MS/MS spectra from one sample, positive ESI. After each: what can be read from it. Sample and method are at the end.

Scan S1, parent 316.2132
102.092: I = 18 [C5H12NO+]; 105.034: I = 37 [C7H5O+]; 106.038: I = 3; 123.118: I = 6 [C9H15+]; 149.060: I = 100 [C9H9O2+]; 150.063: I = 10
Result: Ion C16H30NO5+, likely [M+H]+ of C16H29NO5; structure open. This scan alone may not settle the call. Estimated probability 0.78. Elutes at 2.5 min.
Candidates for C16H29NO5 [M+H]+, with the chance of each: COC(=O)CCC(=O)OCCN1C(C)(C)CC(O)CC1(C)C 0.09 | CC1(C)CC(OC(=O)CCCC(=O)O)CC(C)(C)N1CCO (in silico) 0.03 | something else 0.88

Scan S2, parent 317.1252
105.034: I = 33 [C7H5O+]; 149.061: I = 100 [C9H9O2+]; 150.064: I = 10; 152.047: I = 5; 153.054: I = 3; 166.062: I = 3; 167.071: I = 9 [C9H11O3+]; 178.063: I = 11;
179.034: I = 4; 181.086: I = 5 [C10H13O3+]; 182.059: I = 21; 183.063: I = 4; 185.080: I = 3; 192.078: I = 3; 194.058: I = 22; 195.064: I = 5;
197.082: I = 21 [C10H13O4+]; 209.081: I = 6 [C11H13O4+]; 235.097: I = 4; 263.092: I = 3
Result: Ion C14H21O8+, likely [M+H]+ of C14H20O8; structure open. This scan alone may not settle the call. Estimated probability 0.76. Elutes at 2.6 min.

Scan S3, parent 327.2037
87.047: I = 5; 89.061: I = 100; 90.065: I = 7; 123.080: I = 5 [C8H11O+]; 127.036: I = 5; 133.086: I = 60; 134.089: I = 6; 143.053: I = 8;
149.062: I = 6 [C9H9O2+]; 177.114: I = 13; 183.113: I = 6 [C9H15N2O2+]; 217.074: I = 10; 231.059: I = 5; 235.091: I = 5; 243.056: I = 11; 261.068: I = 10;
307.154: I = 12; 309.172: I = 7; 325.165: I = 45
Result: Ion C15H27N4O4+, likely [M+H]+ of C15H26N4O4; structure open. This scan alone may not settle the call. Estimated probability 0.86. Elutes at 2.6 min.
Candidates for C15H26N4O4 [M+H]+, with the chance of each: CC=C(N)C(=O)N1CCCC1C(=O)NC(CCCCN)C(=O)O (in silico) 0.11 | something else 0.89

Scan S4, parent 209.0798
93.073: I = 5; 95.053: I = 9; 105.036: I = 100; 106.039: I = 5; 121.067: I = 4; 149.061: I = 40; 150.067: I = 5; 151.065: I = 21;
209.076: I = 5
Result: Composition C11H13O4+; not identified further. This scan alone may not settle the call. Some main peaks are unassigned, so the spectrum may be mixed. Elutes at 2.7 min.

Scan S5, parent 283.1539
95.049: I = 3; 99.044: I = 4 [C5H7O2+]; 105.035: I = 4 [C7H5O+]; 105.072: I = 5; 107.086: I = 3; 109.067: I = 4 [C7H9O+]; 109.103: I = 4 [C8H13+]; 123.083: I = 8 [C8H11O+];
124.087: I = 3; 135.082: I = 4 [C9H11O+]; 137.096: I = 3; 143.087: I = 3; 147.079: I = 3; 161.061: I = 3; 163.076: I = 3; 165.091: I = 7 [C10H13O2+];
167.072: I = 14 [C9H11O3+]; 179.114: I = 3; 187.073: I = 3; 195.103: I = 3; 197.016: I = 4; 197.048: I = 3; 207.107: I = 4; 215.024: I = 6;
215.058: I = 7; 233.073: I = 4; 245.123: I = 3; 247.131: I = 3; 265.143: I = 80 [C15H21O4+]; 266.149: I = 6; 281.138: I = 36; 283.153: I = 100 [C15H23O5+ precursor]
Result: Ion formula probably C15H23O5+. This scan alone may not settle the call. Estimated probability 0.66. Elutes at 2.8 min.

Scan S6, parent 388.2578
87.046: I = 8 [C4H7O2+]; 89.061: I = 100 [C4H9O2+ (piece *CCOCCO)]; 107.069: I = 5; 107.089: I = 5; 121.064: I = 5 [C8H9O+]; 121.102: I = 6 [C9H13+]; 123.080: I = 6 [C8H11O+]; 133.087: I = 82 [C6H13O3+ (piece *CCOCCOCCO)];
137.096: I = 12 [C9H13O+]; 151.114: I = 10; 167.071: I = 6 [C9H11O3+]; 169.121: I = 5 [C10H17O2+]; 173.132: I = 5 [C13H17+]; 177.113: I = 30 [C8H17O4+ (piece *CCOCCOCCOCCO)]; 197.010: I = 5; 200.131: I = 8;
215.025: I = 5; 227.166: I = 5 [C13H23O3+]; 233.079: I = 5; 265.085: I = 5; 371.233: I = 9 [C16H35O9+]; 386.176: I = 9
Result: Likely Octaethylene glycol, OCCOCCOCCOCCOCCOCCOCCOCCO (C16H34O9, [M+NH4]+). This scan alone may not settle the call. Estimated probability 0.82. Elutes at 2.9 min.
Candidates for C16H34O9 [M+NH4]+, with the chance of each: Octaethylene glycol, OCCOCCOCCOCCOCCOCCOCCOCCO 0.82 | something else 0.18

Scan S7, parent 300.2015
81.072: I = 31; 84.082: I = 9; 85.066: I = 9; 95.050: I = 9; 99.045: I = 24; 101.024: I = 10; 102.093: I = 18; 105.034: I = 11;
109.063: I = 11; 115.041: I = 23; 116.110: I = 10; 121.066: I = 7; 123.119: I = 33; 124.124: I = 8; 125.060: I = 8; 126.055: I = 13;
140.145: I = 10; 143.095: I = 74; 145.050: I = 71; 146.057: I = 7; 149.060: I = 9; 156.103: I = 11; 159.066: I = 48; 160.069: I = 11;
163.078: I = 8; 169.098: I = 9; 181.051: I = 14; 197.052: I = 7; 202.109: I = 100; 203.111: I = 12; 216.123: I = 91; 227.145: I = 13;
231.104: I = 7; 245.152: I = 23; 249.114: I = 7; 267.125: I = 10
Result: Fragments with one fitting formula: 140.145 C9H18N+, 123.119 C9H15+, 102.093 C5H12NO+, 84.082 C5H10N+. Elutes at 2.9 min.

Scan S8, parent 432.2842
87.045: I = 5 [C4H7O2+]; 89.061: I = 76 [C4H9O2+ (piece *CCOCCO)]; 90.065: I = 4; 133.087: I = 100 [C6H13O3+ (piece *CCOCCOCCO)]; 134.090: I = 6; 177.113: I = 39 [C8H17O4+ (piece *CCOCCOCCOCCO)]; 178.117: I = 4; 221.140: I = 7 [C10H21O5+ (piece *CCOCCOCCOCCOCCO)];
303.091: I = 3; 371.231: I = 4; 415.259: I = 16 [C18H39O10+]; 416.261: I = 3
Result: Likely Nonaethylene glycol, OCCOCCOCCOCCOCCOCCOCCOCCOCCO (C18H38O10, [M+NH4]+). Estimated probability 0.87. Elutes at 3.0 min.
Candidates for C18H38O10 [M+NH4]+, with the chance of each: Nonaethylene glycol, OCCOCCOCCOCCOCCOCCOCCOCCOCCO 0.87 | something else 0.13

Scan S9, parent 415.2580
87.045: I = 11 [C4H7O2+]; 89.062: I = 100 [C4H9O2+ (piece *CCOCCO)]; 90.066: I = 5; 105.034: I = 4; 125.062: I = 4; 133.087: I = 66 [C6H13O3+ (piece *CCOCCOCCO)]; 134.091: I = 6; 165.098: I = 3;
177.114: I = 17 [C8H17O4+ (piece *CCOCCOCCOCCO)]; 193.138: I = 3; 197.078: I = 6; 202.062: I = 3; 202.109: I = 7; 211.143: I = 4; 213.043: I = 3; 219.083: I = 3;
231.057: I = 14; 239.126: I = 39; 240.131: I = 5; 241.108: I = 11; 243.096: I = 5; 249.066: I = 9; 259.091: I = 4; 261.105: I = 4;
265.038: I = 3; 277.095: I = 4; 280.151: I = 4; 355.133: I = 4; 397.228: I = 4; 413.184: I = 6; 413.221: I = 5
Result: Likely Nonaethylene glycol, OCCOCCOCCOCCOCCOCCOCCOCCOCCO (C18H38O10, [M+H]+). Estimated probability 0.76. Elutes at 3.0 min.
Candidates for C18H38O10 [M+H]+, with the chance of each: Nonaethylene glycol, OCCOCCOCCOCCOCCOCCOCCOCCOCCO 0.76 | something else 0.24

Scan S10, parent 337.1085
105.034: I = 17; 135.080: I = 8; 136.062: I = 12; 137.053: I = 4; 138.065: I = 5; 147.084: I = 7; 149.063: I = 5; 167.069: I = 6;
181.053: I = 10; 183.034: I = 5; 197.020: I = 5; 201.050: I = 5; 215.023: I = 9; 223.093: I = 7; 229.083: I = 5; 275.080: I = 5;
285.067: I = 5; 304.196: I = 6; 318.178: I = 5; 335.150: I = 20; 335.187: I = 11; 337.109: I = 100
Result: Ion formula probably C18H18NaO5+. This scan alone may not settle the call. Elutes at 3.2 min.

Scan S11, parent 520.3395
87.046: I = 11 [C4H7O2+]; 89.062: I = 65 [C4H9O2+ (piece *CCOCCO)]; 103.041: I = 33 [C4H7O3+]; 107.069: I = 10 [C4H11O3+ (piece *OCCOCCO)]; 133.087: I = 100 [C6H13O3+ (piece *CCOCCOCCO)]; 134.091: I = 7; 149.057: I = 6; 165.061: I = 6;
175.094: I = 6; 177.114: I = 38 [C8H17O4+ (piece *CCOCCOCCOCCO)]; 181.052: I = 7; 219.102: I = 7 [C13H15O3+]; 221.140: I = 13 [C10H21O5+ (piece *CCOCCOCCOCCOCCO)]; 249.114: I = 8 [C14H17O4+]; 251.129: I = 9 [C14H19O4+]; 261.114: I = 10 [C15H17O4+];
265.106: I = 17 [C14H17O5+]; 265.146: I = 9 [C15H21O4+]; 267.158: I = 12 [C15H23O4+]; 275.089: I = 15; 277.104: I = 11; 279.128: I = 10; 281.138: I = 23 [C15H21O5+]; 282.140: I = 6;
283.153: I = 9 [C15H23O5+]; 291.124: I = 12; 293.090: I = 8; 293.139: I = 19; 295.154: I = 10; 307.125: I = 7; 307.157: I = 25; 309.131: I = 7;
309.166: I = 6; 323.147: I = 6; 337.113: I = 22; 503.309: I = 14 [C22H47O12+]
Result: Likely undecaethylene glycol, OCCOCCOCCOCCOCCOCCOCCOCCOCCOCCOCCO (C22H46O12, [M+NH4]+). This scan alone may not settle the call. Estimated probability 0.73. Elutes at 3.2 min.
Candidates for C22H46O12 [M+NH4]+, with the chance of each: undecaethylene glycol, OCCOCCOCCOCCOCCOCCOCCOCCOCCOCCOCCO 0.73 | something else 0.27

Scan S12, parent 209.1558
79.057: I = 10; 81.071: I = 7 [C6H9+]; 91.056: I = 9 [C7H7+]; 93.071: I = 8 [C7H9+]; 95.050: I = 6 [C6H7O+]; 95.087: I = 5 [C7H11+]; 105.036: I = 100 [C7H5O+]; 105.070: I = 17 [C8H9+];
107.091: I = 5; 109.067: I = 13 [C7H9O+]; 109.103: I = 10 [C8H13+]; 119.087: I = 5 [C9H11+]; 121.104: I = 6; 123.082: I = 16 [C8H11O+]; 131.052: I = 6; 133.104: I = 8;
135.082: I = 9 [C9H11O+]; 149.061: I = 51; 149.098: I = 5 [C10H13O+]; 149.134: I = 9 [C11H17+]; 151.113: I = 25 [C10H15O+]; 159.036: I = 5; 185.052: I = 9; 203.060: I = 7
Result: Ion C13H21O2+, likely [M+H]+ of C13H20O2; structure open. Estimated probability 0.81. Elutes at 3.4 min.
Candidates for C13H20O2 [M+H]+, with the chance of each: CC(=O)C=CC12OC1(C)CCCC2(C)C 0.12 | CC1=CC(=O)CC(C)(C)C1C=CC(C)O 0.06 | something else 0.82

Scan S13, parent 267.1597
91.056: I = 1 [C7H7+]; 93.074: I = 1; 105.038: I = 1; 105.071: I = 1 [C8H9+]; 107.088: I = 1 [C8H11+]; 123.079: I = 1; 125.062: I = 1; 128.065: I = 1;
129.069: I = 2 [C10H9+]; 130.077: I = 1; 131.087: I = 2 [C10H11+]; 141.073: I = 1; 142.081: I = 1; 144.058: I = 2; 145.102: I = 1 [C11H13+]; 157.066: I = 1;
158.075: I = 1; 159.082: I = 3; 161.096: I = 1 [C11H13O+]; 170.073: I = 1; 171.082: I = 1 [C12H11O+]; 173.098: I = 1 [C12H13O+]; 179.003: I = 1; 187.078: I = 2;
189.091: I = 1 [C12H13O2+]; 191.109: I = 1 [C12H15O2+]; 197.012: I = 1; 203.073: I = 1; 204.079: I = 1; 205.087: I = 1 [C12H13O3+]; 231.105: I = 1; 249.115: I = 3;
249.149: I = 12 [C15H21O3+]; 250.153: I = 2; 265.145: I = 4; 267.159: I = 100 [C15H23O4+ precursor]
Result: Ion formula probably C15H23O4+. Estimated probability 0.83. Elutes at 3.4 min.
Candidates for C15H22O4 [M+H]+, with the chance of each: CC1=COC2OC3(C)CCC4C(C)CCC1C24OO3 0.19 | something else 0.81

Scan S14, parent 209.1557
77.041: I = 7; 79.056: I = 9 [C6H7+]; 81.073: I = 9; 93.072: I = 7 [C7H9+]; 95.051: I = 16 [C6H7O+]; 95.088: I = 10; 105.036: I = 100 [C7H5O+]; 105.073: I = 6;
107.086: I = 9 [C8H11+]; 109.067: I = 18; 109.102: I = 6 [C8H13+]; 121.064: I = 12 [C8H9O+]; 123.083: I = 17; 123.120: I = 6; 131.087: I = 8 [C10H11+]; 133.105: I = 12;
145.102: I = 7 [C11H13+]; 149.062: I = 67; 149.134: I = 5 [C11H17+]; 151.072: I = 6; 151.113: I = 20 [C10H15O+]; 164.110: I = 6; 167.145: I = 6 [C11H19O+]
Result: Ion C13H21O2+, likely [M+H]+ of C13H20O2; structure open. Estimated probability 0.81. Elutes at 3.4 min.
Candidates for C13H20O2 [M+H]+, with the chance of each: CC(=O)C=CC12OC1(C)CCCC2(C)C 0.12 | CC1=CC(=O)CC(C)(C)C1C=CC(C)O 0.06 | something else 0.82

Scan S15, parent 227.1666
69.073: I = 7; 71.052: I = 10; 79.057: I = 10; 81.072: I = 19 [C6H9+]; 85.067: I = 9 [C5H9O+]; 91.056: I = 10 [C7H7+]; 93.072: I = 22 [C7H9+]; 95.051: I = 11;
95.087: I = 30 [C7H11+]; 97.067: I = 26 [C6H9O+]; 99.045: I = 8 [C5H7O2+]; 99.081: I = 8 [C6H11O+]; 105.043: I = 6; 105.071: I = 28 [C8H9+]; 107.087: I = 38 [C8H11+]; 109.067: I = 18 [C7H9O+];
109.103: I = 100 [C8H13+]; 110.107: I = 7; 119.087: I = 15 [C9H11+]; 121.103: I = 20 [C9H13+]; 123.082: I = 68 [C8H11O+]; 123.118: I = 12 [C9H15+]; 124.085: I = 7; 125.098: I = 14 [C8H13O+];
127.112: I = 8 [C8H15O+]; 131.086: I = 11 [C10H11+]; 133.104: I = 37; 135.082: I = 13; 137.098: I = 6 [C9H13O+]; 149.097: I = 7 [C10H13O+]; 149.134: I = 23 [C11H17+]; 151.113: I = 56 [C10H15O+];
152.116: I = 6; 173.134: I = 11 [C13H17+]; 191.144: I = 9 [C13H19O+]; 209.155: I = 8 [C13H21O2+]
Result: Ion C13H23O3+, likely [M+H]+ of C13H22O3; structure open. Estimated probability 0.79. Elutes at 3.4 min.

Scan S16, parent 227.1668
71.051: I = 17 [C4H7O+]; 79.057: I = 18; 81.072: I = 35; 85.067: I = 15; 91.056: I = 22 [C7H7+]; 93.072: I = 29 [C7H9+]; 95.051: I = 19 [C6H7O+]; 95.087: I = 36 [C7H11+];
97.066: I = 46 [C6H9O+]; 97.103: I = 18 [C7H13+]; 99.045: I = 17 [C5H7O2+]; 99.080: I = 14 [C6H11O+]; 105.044: I = 16; 105.072: I = 32 [C8H9+]; 107.088: I = 59; 109.066: I = 23 [C7H9O+];
109.103: I = 81 [C8H13+]; 111.081: I = 12 [C7H11O+]; 119.064: I = 13; 119.087: I = 19 [C9H11+]; 121.102: I = 23 [C9H13+]; 123.082: I = 96 [C8H11O+]; 123.119: I = 10; 125.098: I = 52 [C8H13O+];
131.088: I = 17; 133.103: I = 51 [C10H13+]; 135.083: I = 25; 137.099: I = 20; 143.089: I = 10; 145.101: I = 13 [C11H13+]; 149.097: I = 11 [C10H13O+]; 149.134: I = 17 [C11H17+];
151.114: I = 100 [C10H15O+]; 152.115: I = 12; 169.123: I = 12 [C10H17O2+]; 191.146: I = 18
Result: Ion C13H23O3+, likely [M+H]+ of C13H22O3; structure open. Estimated probability 0.79. Elutes at 3.4 min.

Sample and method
Species: Homo sapiens
Instrument: maXis
Preparation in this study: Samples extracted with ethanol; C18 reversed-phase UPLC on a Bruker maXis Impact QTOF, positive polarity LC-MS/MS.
Method: C18 RP-UPLC maXis Impact positive mode
Clinical group: healthy late preterm infant
Material: oral cavity swab
